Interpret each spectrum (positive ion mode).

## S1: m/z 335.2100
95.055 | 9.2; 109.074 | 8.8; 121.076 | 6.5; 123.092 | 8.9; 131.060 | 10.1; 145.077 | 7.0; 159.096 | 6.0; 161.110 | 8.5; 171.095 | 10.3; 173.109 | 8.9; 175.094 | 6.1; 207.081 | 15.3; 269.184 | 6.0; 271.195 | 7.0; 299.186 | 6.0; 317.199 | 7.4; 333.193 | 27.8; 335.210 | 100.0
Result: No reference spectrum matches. Formula: undetermined. Precursor loses H2O to 317.199. Small ions: 131.060 C8H7N2+, 121.076 C7H9N2+. Retention time: 4.4 min.

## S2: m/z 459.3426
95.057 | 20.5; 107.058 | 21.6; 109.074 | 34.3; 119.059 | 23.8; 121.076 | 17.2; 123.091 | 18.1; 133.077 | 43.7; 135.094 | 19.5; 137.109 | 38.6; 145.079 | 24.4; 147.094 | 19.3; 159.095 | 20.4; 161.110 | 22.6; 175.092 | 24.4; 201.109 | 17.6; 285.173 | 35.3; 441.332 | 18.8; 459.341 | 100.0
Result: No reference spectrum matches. Formula: undetermined. Precursor loses H2O to 441.332. Small ions: 123.091 C7H11N2+, 121.076 C7H9N2+. Retention time: 4.2 min.

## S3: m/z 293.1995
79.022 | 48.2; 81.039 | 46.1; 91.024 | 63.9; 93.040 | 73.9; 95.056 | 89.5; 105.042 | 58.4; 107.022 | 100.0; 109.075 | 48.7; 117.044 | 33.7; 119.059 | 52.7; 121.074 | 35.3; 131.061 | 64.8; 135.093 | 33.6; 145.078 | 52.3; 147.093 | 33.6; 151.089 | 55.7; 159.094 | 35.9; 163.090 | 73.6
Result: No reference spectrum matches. Formula: undetermined. Small ions: 131.061 C8H7N2+. Retention time: 4.4 min.

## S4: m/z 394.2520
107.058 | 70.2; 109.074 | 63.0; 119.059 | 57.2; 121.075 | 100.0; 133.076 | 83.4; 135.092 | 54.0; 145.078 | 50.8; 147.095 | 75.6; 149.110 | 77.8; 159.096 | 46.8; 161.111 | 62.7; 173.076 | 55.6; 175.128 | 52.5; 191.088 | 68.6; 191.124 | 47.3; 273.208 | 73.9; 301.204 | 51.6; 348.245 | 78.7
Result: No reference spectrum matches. Formula: undetermined. Precursor loses CH2O2 to 348.245. Small ions: 135.092 C8H11N2+, 133.076 C8H9N2+. Retention time: 4.2 min.

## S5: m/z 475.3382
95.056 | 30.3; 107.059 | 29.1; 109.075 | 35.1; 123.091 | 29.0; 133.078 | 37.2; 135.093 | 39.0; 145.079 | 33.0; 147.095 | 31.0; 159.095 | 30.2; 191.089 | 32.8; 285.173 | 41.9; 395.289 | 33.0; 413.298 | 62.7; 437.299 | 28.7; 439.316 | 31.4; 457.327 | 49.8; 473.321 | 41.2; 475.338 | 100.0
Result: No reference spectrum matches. Formula: undetermined. Precursor loses H2O to 457.327, 2 H2O to 439.316. Retention time: 4.1 min.

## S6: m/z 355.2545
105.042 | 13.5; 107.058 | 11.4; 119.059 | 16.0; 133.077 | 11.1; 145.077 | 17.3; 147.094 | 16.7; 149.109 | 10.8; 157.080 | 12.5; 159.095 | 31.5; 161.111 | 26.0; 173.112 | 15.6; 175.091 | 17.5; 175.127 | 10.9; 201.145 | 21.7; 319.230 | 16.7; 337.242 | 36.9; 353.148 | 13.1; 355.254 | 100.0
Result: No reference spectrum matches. Formula: undetermined. Precursor loses H2O to 337.242. Retention time: 4.2 min.

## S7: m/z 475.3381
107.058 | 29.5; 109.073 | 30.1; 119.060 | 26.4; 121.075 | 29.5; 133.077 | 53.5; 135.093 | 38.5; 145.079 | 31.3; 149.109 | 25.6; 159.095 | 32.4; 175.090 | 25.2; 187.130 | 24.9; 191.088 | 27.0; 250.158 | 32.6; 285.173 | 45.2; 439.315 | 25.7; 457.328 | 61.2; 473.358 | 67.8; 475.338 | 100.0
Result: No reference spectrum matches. Formula: undetermined. Small ions: 119.060 C7H7N2+. Retention time: 4.1 min.

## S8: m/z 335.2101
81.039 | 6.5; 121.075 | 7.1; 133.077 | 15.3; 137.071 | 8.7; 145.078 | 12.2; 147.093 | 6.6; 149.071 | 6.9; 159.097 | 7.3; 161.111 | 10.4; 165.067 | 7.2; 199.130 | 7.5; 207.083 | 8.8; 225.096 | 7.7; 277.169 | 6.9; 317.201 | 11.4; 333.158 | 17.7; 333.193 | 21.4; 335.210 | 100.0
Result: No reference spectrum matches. Formula: undetermined. Small ions: 137.071 C7H9N2O+. Retention time: 4.3 min.

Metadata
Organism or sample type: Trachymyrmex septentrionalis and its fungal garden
Acquired on: impact HD
Material: fungus garden
Extract: dichloromethane:methanol 2:1
Chamber: top
Latitude and longitude as deposited: 39.72 N, 74.69 W
Study: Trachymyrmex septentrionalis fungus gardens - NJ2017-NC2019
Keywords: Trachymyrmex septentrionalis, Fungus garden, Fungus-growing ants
